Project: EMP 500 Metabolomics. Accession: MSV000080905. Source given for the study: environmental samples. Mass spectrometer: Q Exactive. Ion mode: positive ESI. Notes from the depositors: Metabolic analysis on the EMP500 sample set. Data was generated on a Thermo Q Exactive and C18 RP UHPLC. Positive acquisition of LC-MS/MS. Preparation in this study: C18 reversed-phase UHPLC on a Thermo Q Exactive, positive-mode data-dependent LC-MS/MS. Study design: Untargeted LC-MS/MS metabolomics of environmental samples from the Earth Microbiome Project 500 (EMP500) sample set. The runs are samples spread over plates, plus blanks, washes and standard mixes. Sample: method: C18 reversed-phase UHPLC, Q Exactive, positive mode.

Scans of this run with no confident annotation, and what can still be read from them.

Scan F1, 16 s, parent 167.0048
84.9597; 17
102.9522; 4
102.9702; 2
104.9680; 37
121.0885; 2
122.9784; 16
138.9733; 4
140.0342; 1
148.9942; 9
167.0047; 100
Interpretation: Likely inorganic or metal-containing ion. Estimated probability 0.80.

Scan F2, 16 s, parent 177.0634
60.0812; 5
70.0654; 19 (C4H8N+)
113.0708; 21 (C5H9N2O+ (C2HNaO lost))
115.0865; 6
116.0705; 4
133.0735; 100 (C6H10N2Na+ (CO2 lost))
134.0771; 3
159.0764; 28
160.0786; 4
177.0633; 18 (C7H10N2NaO2+ precursor)
Interpretation: Likely formula C7H10N2O2 ([M+Na]+, ion C7H10N2NaO2+). Estimated probability 0.83.

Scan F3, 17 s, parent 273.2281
90.9766; 24
99.0916; 11 (C5H11N2+)
100.0756; 96 (C5H10NO+)
121.0647; 16 (C8H9O+)
128.1069; 15 (C7H14NO+)
129.1386; 11 (C7H17N2+)
157.1336; 70 (C8H17N2O+)
174.1599; 9 (C8H20N3O+ (C5H9NO lost))
255.2177; 100 (C13H27N4O+ (H2O lost))
273.2285; 71 (C13H29N4O2+ precursor)
Interpretation: Likely formula C13H28N4O2 ([M+H]+, ion C13H29N4O2+). Estimated probability 0.79.
